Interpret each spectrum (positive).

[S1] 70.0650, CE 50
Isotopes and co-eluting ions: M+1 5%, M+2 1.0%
(41.0385,0.74) "C3H5+ (CH3N lost)"
(43.0541,1.04) "C3H7+ (HCN lost)"
(68.0493,0.73)
(70.0650,100.00) "C4H8N+ precursor"
ID: The ion is C4H8N+. Confidence 0.99. RT = 392 s

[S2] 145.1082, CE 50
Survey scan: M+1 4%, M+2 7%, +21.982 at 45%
(41.0385,1.79)
(43.0541,3.87)
(44.0130,4.36) "CH2NO+ (C4H11N3 lost)"
(60.0555,14.65)
(86.0599,100.00) "C4H8NO+ from *CCCC(N)=O"
(111.0549,1.48)
(128.0815,10.89) "C5H10N3O+ (NH3 lost)"
(145.1084,8.19) "C5H13N4O+ precursor"
ID: Likely 4-guanidinobutanamide, NC(=O)CCCN=C(N)N (C5H12N4O, [M+H]+). Confidence 0.82. RT = 384 s.
Possible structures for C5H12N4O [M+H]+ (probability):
4-guanidinobutanamide, NC(=O)CCCN=C(N)N (82%)
none of these (18%)

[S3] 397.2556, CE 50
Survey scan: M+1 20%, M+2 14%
(70.0651,100.00) "C4H8N+"
(72.0808,20.20) "C4H10N+"
(84.0807,11.40) "C5H10N+"
(96.0808,79.93) "C6H10N+"
(98.0963,65.72) "C6H12N+"
(116.0706,13.26) "C5H10NO2+"
(169.1330,21.09) "C9H17N2O+"
(175.1184,17.63) "C6H15N4O2+"
(195.1488,23.18) "C11H19N2O+"
(197.1293,11.86)
(245.9191,8.64)
(300.1668,13.93) "C12H22N5O4+ (C6H11N lost)"
(354.2114,14.14)
(397.2565,31.37) "C18H33N6O4+ precursor"
ID: Best ion formula, uncertain: C18H33N6O4+. Confidence 0.53. RT = 387 s

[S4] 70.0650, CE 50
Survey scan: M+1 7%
(41.0385,0.84) "C3H5+ (CH3N lost)"
(43.0542,1.01) "C3H7+ (HCN lost)"
(68.0494,0.93)
(70.0650,100.00) "C4H8N+ precursor"
ID: The ion is C4H8N+. Possibly formed in the source. Confidence 0.99. RT = 388 s

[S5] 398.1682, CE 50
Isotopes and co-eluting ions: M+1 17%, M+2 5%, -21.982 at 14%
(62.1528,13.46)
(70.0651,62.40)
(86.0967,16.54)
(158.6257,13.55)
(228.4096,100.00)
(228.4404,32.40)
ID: The ion is C16H29KN3O6+. Another ion of the same compound would help confirm this. Much of the strong signal is not assigned to this ion. RT = 387 s

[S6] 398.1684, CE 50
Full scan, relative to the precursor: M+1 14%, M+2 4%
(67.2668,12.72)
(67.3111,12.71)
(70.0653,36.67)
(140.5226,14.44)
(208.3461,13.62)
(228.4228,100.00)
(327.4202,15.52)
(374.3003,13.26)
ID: The ion is C16H29KN3O6+. Another ion of the same compound would help confirm this. Much of the strong signal is not assigned to this ion. RT = 382 s

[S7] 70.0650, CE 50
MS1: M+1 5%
(41.0385,0.75) "C3H5+ (CH3N lost)"
(43.0541,1.07) "C3H7+ (HCN lost)"
(68.0494,0.84)
(70.0651,100.00) "C4H8N+ precursor"
ID: The ion is C4H8N+. Confidence 0.99. RT = 383 s

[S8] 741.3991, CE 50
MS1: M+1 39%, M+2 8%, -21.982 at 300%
(91.0435,4.25)
(120.8945,3.79)
(132.0583,3.36)
(170.0426,10.52)
(253.1532,11.73) "C11H19N5O2+•"
(265.1151,4.85) "C11H18N2NaO4+"
(266.1035,4.39) "C14H12N5O+"
(283.1268,29.81)
(382.1945,100.00) "C16H29N3NaO6+"
(382.2546,6.53) "C16H36N3O7+"
(484.5771,3.85)
ID: Best ion formula, uncertain: C32H58N6NaO12+. Confidence 0.78. RT = 383 s

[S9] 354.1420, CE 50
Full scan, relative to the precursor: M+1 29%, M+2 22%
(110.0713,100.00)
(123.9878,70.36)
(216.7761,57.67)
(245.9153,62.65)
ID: The ion is C14H25KN3O5+. Another ion of the same compound would help confirm this. Much of the strong signal is not assigned to this ion. RT = 389 s

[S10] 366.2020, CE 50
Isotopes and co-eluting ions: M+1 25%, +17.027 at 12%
(70.0650,5.15) "C4H8N+"
(72.0811,3.90)
(86.0963,100.00) "C5H12N+"
(95.0605,6.16) "C5H7N2+"
(110.0712,51.07) "C5H8N3+"
(123.0444,5.83) "C7H7O2+"
(136.0756,19.56) "C8H10NO+"
(138.0659,4.49) "C6H8N3O+"
(157.1335,20.35) "C8H17N2O+"
(165.0546,10.83) "C9H9O3+"
(178.1339,13.29) "C10H16N3+ (C8H12O5 lost)"
(182.0811,17.75) "C9H12NO3+ (C9H16N2O2 lost)"
(223.1551,11.34)
(253.1199,4.00)
ID: Tentatively Ile-Ala-Tyr, CCC(C)C(N)C(=O)NC(C)C(=O)NC(Cc1ccc(O)cc1)C(=O)O or a related isomer (C18H27N3O5, [M+H]+). Class: Polypeptides. Confidence 0.52. RT = 387 s.
Possible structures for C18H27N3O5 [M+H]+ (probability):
Leu-Ala-Tyr, CC(C)CC(N)C(=O)NC(C)C(=O)NC(Cc1ccc(O)cc1)C(=O)O (16%)
Ile-Ala-Tyr, CCC(C)C(N)C(=O)NC(C)C(=O)NC(Cc1ccc(O)cc1)C(=O)O (10%)
none of these (74%)

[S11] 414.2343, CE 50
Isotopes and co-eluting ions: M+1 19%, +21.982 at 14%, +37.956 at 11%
(70.0650,100.00) "C4H8N+"
(72.0807,27.71) "C4H10N+"
(127.0865,37.79) "C6H11N2O+"
(143.1177,13.46) "C7H15N2O+"
(155.0811,24.26) "C7H11N2O2+"
(171.1136,3.22)
(183.1480,2.58)
(187.1075,29.22) "C8H15N2O3+"
(226.1185,2.66)
(227.1023,2.51)
(244.1292,14.21) "C10H18N3O4+ (C8H14N2O2 lost)"
(286.1757,1.16)
(353.1834,1.81)
ID: Tentatively CC(N)C(=O)NC(C(=O)NCC(=O)N1CCCC1C(=O)NC(C)C(=O)O)C(C)C or a related isomer (C18H31N5O6, [M+H]+). Class: Polypeptides. Confidence 0.51. RT = 380 s.
Possible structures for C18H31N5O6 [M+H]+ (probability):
CC(N)C(=O)NC(C(=O)NCC(=O)N1CCCC1C(=O)NC(C)C(=O)O)C(C)C (39%)
CC(NC(=O)C1CCCN1C(=O)CNC(=O)C(C)NC(=O)C(N)C(C)C)C(=O)O (in silico) (3%)
none of these (58%)

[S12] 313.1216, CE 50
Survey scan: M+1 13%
(56.0494,100.00) "C3H6N+"
(61.0106,95.65) "C2H5S+"
(70.0649,14.55) "C4H8N+"
(75.0262,6.23) "C3H7S+"
(82.0651,6.23) "C5H8N+"
(95.0603,15.34) "C5H7N2+"
(104.0529,63.43) "C4H10NS+"
(110.0716,21.53)
(120.0809,11.87) "C8H10N+ (C6H11NO4S lost)"
(130.0688,17.57) "C6H12NS+ (C8H9NO4 lost)"
(136.0756,15.73) "C8H10NO+ (C6H11NO3S lost)"
(138.1028,7.42)
(165.0548,10.94) "C9H9O3+ (C5H12N2OS lost)"
(179.1059,6.29) "C11H15O2+ (C3H6N2O2S lost)"
ID: Likely Methionyl-tyrosine, CSCCC(N)C(=O)NC(Cc1ccc(O)cc1)C(=O)O or a close isomer (C14H20N2O4S, [M+H]+). Class: Carboxylic acids and derivatives. Confidence 0.74. RT = 393 s.
Possible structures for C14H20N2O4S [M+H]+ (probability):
Methionyl-tyrosine, CSCCC(N)C(=O)NC(Cc1ccc(O)cc1)C(=O)O (74%)
CSCCC(N)C(=O)Oc1ccc(CC(N)C(=O)O)cc1 (4%)
none of these (22%)

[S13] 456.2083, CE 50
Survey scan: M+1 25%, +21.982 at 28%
(55.0546,2.59)
(70.0650,100.00) "C4H8N+"
(72.0808,3.43)
(84.0439,5.61) "C4H6NO+"
(84.0809,4.26) "C5H10N+"
(127.0868,15.73) "C6H11N2O+"
(155.0818,7.71) "C7H11N2O2+"
(187.1077,18.70) "C8H15N2O3+"
(195.0760,3.85)
(231.1612,2.86)
(244.1310,3.12)
ID: Best ion formula, uncertain: C19H30N5O8+. Confidence 0.85. RT = 379 s

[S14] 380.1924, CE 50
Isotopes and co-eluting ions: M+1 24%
(81.0446,1.79)
(83.0603,4.72) "C4H7N2+"
(84.0442,13.62) "C4H6NO+"
(86.0964,26.25) "C5H12N+"
(93.0449,4.32) "C5H5N2+"
(95.0604,6.14) "C5H7N2+"
(110.0711,100.00) "C5H8N3+"
(120.0814,2.14)
(156.0766,56.45) "C6H10N3O2+"
(197.1277,7.29) "C10H17N2O2+ (C7H9N3O3 lost)"
(366.0336,1.45)
(380.1927,5.49) "C17H26N5O5+ precursor"
ID: Best ion formula, uncertain: C17H26N5O5+. Confidence 0.84. RT = 386 s

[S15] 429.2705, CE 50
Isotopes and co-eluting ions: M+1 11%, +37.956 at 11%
(52.0708,7.45)
(58.0652,33.18) "C3H8N+"
(70.0649,39.89) "C4H8N+"
(72.0808,27.76) "C4H10N+"
(82.0652,7.27) "C5H8N+"
(84.0806,100.00) "C5H10N+"
(86.0963,17.08) "C5H12N+"
(98.0968,16.81) "C6H12N+"
(110.0964,52.98) "C7H12N+"
(127.1229,20.89) "C7H15N2+"
(155.1177,64.60) "C8H15N2O+"
(209.1631,10.35)
(311.2731,8.61)
ID: Tentatively Valylproline, CC(C)C(N)C(=O)N1CCCC1C(=O)O or a related isomer (C10H18N2O3, [2M+H]+). Class: Carboxylic acids and derivatives. Another ion of the same compound would help confirm this. Confidence 0.63. RT = 380 s

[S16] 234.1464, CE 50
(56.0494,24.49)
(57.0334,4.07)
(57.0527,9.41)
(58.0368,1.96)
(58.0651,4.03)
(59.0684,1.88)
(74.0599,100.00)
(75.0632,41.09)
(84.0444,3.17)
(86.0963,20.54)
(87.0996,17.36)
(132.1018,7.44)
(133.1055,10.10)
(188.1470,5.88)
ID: Low-mass fragments fit 132.1018 C6H14NO2+, 86.0963 C5H12N+, 74.0599 C3H8NO+, 56.0494 C3H6N+. Often a marker: 86.0963 (leucine or isoleucine immonium); isomers are possible. The spectrum may be mixed. RT = 385 s

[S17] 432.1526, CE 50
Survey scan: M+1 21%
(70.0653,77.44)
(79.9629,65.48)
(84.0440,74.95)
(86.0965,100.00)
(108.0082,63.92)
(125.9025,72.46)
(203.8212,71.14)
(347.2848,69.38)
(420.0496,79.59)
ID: The ion is C19H27KN3O6+. Another ion of the same compound would help confirm this. Much of the strong signal is not assigned to this ion. RT = 394 s

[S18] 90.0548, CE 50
(44.0494,100.00) "C2H6N+ (CH2O2 lost)"
(70.8234,2.49)
(72.0809,3.99)
(80.4591,2.32)
(86.8486,2.15)
(90.0551,4.06) "C3H8NO2+ precursor"
ID: Tentatively Alanine, CC(N)C(=O)O (C3H7NO2, [M+H]+). Class: Carboxylic acids and derivatives. Confidence 0.51. RT = 394 s.
Possible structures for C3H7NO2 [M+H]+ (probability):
Alanine, CC(N)C(=O)O (51%)
Sarcosine, CNCC(=O)O (13%)
none of these (36%)

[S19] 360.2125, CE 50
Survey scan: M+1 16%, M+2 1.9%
(55.0542,2.17)
(56.0496,3.66)
(69.0697,11.19) "C5H9+"
(72.0807,42.77) "C4H10N+"
(84.0442,46.53) "C4H6NO+"
(86.0963,100.00) "C5H12N+"
(102.0548,18.53) "C4H8NO2+"
(118.0862,17.69) "C5H12NO2+"
(129.0656,13.56) "C5H9N2O2+"
(152.1074,1.47)
(170.1175,8.02) "C9H16NO2+ (C7H14N2O4 lost)"
(183.1124,1.32)
(197.1283,26.54) "C10H17N2O2+ (C6H13NO4 lost)"
(215.1389,34.11) "C10H19N2O3+ (C6H11NO3 lost)"
ID: Tentatively Glu-Ile-Val, CCC(C)C(NC(=O)C(N)CCC(=O)O)C(=O)NC(C(=O)O)C(C)C or a related isomer (C16H29N3O6, [M+H]+). Class: Polypeptides. Confidence 0.51. RT = 384 s.
Possible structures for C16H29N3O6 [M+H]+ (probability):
Glu-Ile-Val, CCC(C)C(NC(=O)C(N)CCC(=O)O)C(=O)NC(C(=O)O)C(C)C (34%)
Glu-Leu-Val, CC(C)CC(NC(=O)C(N)CCC(=O)O)C(=O)NC(C(=O)O)C(C)C (9%)
none of these (57%)

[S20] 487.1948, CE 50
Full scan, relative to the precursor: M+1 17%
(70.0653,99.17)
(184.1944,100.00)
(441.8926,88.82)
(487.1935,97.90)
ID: The ion is C22H32KN4O6+. Another ion of the same compound would help confirm this. RT = 379 s

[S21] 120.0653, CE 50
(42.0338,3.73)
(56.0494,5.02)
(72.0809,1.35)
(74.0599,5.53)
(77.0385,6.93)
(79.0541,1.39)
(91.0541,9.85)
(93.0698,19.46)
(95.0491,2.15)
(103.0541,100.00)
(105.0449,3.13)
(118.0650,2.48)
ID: The ion is C4H10NO3+. The spectrum may be mixed. RT = 382 s

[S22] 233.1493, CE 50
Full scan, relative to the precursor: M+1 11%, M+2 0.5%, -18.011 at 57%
(56.0494,21.13) "C3H6N+ (C7H15NO4 lost)"
(57.0334,3.31)
(58.0650,4.03) "C3H8N+ (C7H13NO4 lost)"
(69.0698,1.08)
(74.0599,100.00) "C3H8NO+ (C7H13NO3 lost)"
(84.0443,2.88)
(86.0963,26.22) "C5H12N+ (C5H9NO4 lost)"
(101.0710,2.48)
(132.1018,10.83) "C6H14NO2+ (C4H7NO2 lost)"
(169.1335,1.02)
(187.1439,4.86) "C9H19N2O2+ (CH2O2 lost)"
ID: Ion C10H21N2O4+, likely [M+H]+ of C10H20N2O4; structure open. Class: Carboxylic acids and derivatives. Confidence 0.99. RT = 384 s.
Possible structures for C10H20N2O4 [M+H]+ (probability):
Threonylleucine, CC(C)CC(NC(=O)C(N)C(C)O)C(=O)O (30%)
Thr-Ile, CCC(C)C(NC(=O)C(N)C(C)O)C(=O)O (10%)
none of these (60%)

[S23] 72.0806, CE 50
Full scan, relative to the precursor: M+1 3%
(41.6812,4.33)
(56.0494,100.00) "C3H6N+ (CH4 lost)"
(57.0334,48.44)
ID: The ion is C4H10N+. Possibly formed in the source. Confidence 0.99. RT = 380 s

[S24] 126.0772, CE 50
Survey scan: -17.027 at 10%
(55.0291,1.64)
(70.0651,2.49)
(82.0399,2.85)
(107.8735,1.03)
(109.0507,100.00) "C4H5N4+ (NH3 lost)"
(109.0745,2.52)
(126.0775,8.03) "C4H8N5+ precursor"
ID: Ion C4H8N5+, likely [M+H]+ of C4H7N5; structure open. Confidence 0.86. RT = 385 s.
Possible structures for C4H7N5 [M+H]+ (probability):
4-amino-1H-imidazole-5-carboximidamide, N=C(N)c1[nH]cnc1N (45%)
none of these (55%)

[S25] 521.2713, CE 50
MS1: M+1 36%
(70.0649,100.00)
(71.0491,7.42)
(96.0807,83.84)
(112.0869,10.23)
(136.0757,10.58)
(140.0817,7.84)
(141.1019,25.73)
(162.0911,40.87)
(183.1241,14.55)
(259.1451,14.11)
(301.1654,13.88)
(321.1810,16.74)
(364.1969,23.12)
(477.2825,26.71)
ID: Losses from the precursor: CO2 to 477.2825. Low-mass fragments fit 141.1019 C7H13N2O+, 140.0817 C6H10N3O+, 136.0757 C8H10NO+, 112.0869 C5H10N3+, 96.0807 C6H10N+, 71.0491 C4H7O+, 70.0649 C4H8N+. Often a marker: 70.0649 (proline immonium); isomers are possible. Tentative formulas, best first: C24H37N6O7+ (93% of fragment height). RT = 392 s

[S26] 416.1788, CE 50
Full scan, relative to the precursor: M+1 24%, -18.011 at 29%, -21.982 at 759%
(70.0652,54.35) "C4H8N+"
(71.0680,15.31)
(72.0805,18.30) "C4H10N+"
(86.0960,24.74) "C5H12N+"
(124.0368,17.81) "C4H7NNaO2+"
(152.0319,15.66) "C5H7NNaO3+"
(170.0430,27.44) "C5H9NNaO4+"
(188.0680,37.57) "C9H11NNaO2+"
(269.1111,100.00) "C10H18N2NaO5+ (C9H9NO lost)"
(287.1370,37.57) "C14H20N2NaO3+ (C5H7NO3 lost)"
(368.0692,14.12)
(416.1789,62.89) "C19H27N3NaO6+ precursor"
ID: Likely Glu-Val-Phe, CC(C)C(NC(=O)C(N)CCC(=O)O)C(=O)NC(Cc1ccccc1)C(=O)O or a close isomer (C19H27N3O6, [M+Na]+). Confidence 0.79. RT = 393 s.
Possible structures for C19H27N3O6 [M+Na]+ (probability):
Glu-Val-Phe, CC(C)C(NC(=O)C(N)CCC(=O)O)C(=O)NC(Cc1ccccc1)C(=O)O (79%)
none of these (21%)

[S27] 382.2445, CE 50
(86.0964,12.87) "C5H12N+"
(110.0712,100.00) "C5H8N3+"
(124.0366,9.00)
(140.0683,7.90)
(152.0312,11.88)
(166.0603,12.23) "C7H8N3O2+"
(170.0423,25.42) "C5H6N4O3+•"
(178.1336,10.36) "C10H16N3+"
(234.1233,9.55) "C12H16N3O2+ (C6H16N2O2 lost)"
(251.1503,12.62) "C12H19N4O2+ (C6H13NO2 lost)"
(253.1526,31.96) "C11H19N5O2+•"
(269.1112,10.05) "C10H15N5O4+•"
(269.1616,12.99) "C14H23NO4+•"
(283.1266,73.54) "C11H17N5O4+•"
ID: Tentatively CCC(C)C(N)C(=O)NC(Cc1cnc[nH]1)C(=O)NC(CC(C)C)C(=O)O or a related isomer (C18H31N5O4, [M+H]+). Class: Polypeptides. Confidence 0.51. The spectrum may be mixed. RT = 382 s

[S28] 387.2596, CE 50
(58.0651,8.75) "C3H8N+"
(70.0650,100.00) "C4H8N+"
(72.0807,9.19) "C4H10N+"
(74.0601,9.12) "C3H8NO+"
(84.0805,29.47) "C5H10N+"
(86.0963,12.31) "C5H12N+"
(110.0965,23.16) "C7H12N+"
(127.0863,7.12) "C6H11N2O+"
(129.1024,11.30) "C6H13N2O+"
(155.1181,13.65) "C8H15N2O+"
(173.1288,9.49) "C8H17N2O2+"
(187.1072,19.63) "C8H15N2O3+"
(221.1281,8.53)
(239.1403,8.70)
ID: Best ion formula, uncertain: C18H35N4O5+. Confidence 0.53. The spectrum may be mixed. RT = 393 s

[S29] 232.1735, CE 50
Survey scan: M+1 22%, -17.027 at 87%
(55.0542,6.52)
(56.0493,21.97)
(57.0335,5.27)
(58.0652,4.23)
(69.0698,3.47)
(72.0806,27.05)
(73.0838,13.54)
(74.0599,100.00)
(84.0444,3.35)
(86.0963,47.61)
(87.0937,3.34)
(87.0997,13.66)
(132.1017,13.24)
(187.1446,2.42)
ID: Tentatively H-Ile-Val-OH, CCC(C)C(N)C(=O)NC(C(=O)O)C(C)C or a related isomer (C11H22N2O3, [M+H]+). Class: Carboxylic acids and derivatives. What was isolated is the M+1 isotope of that ion. Confidence 0.66. RT = 385 s

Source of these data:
Mass spectrometer: Thermo Orbitrap Exploris 240
Run type: pooled QC
Run details: material: Bacterial cells
Dataset: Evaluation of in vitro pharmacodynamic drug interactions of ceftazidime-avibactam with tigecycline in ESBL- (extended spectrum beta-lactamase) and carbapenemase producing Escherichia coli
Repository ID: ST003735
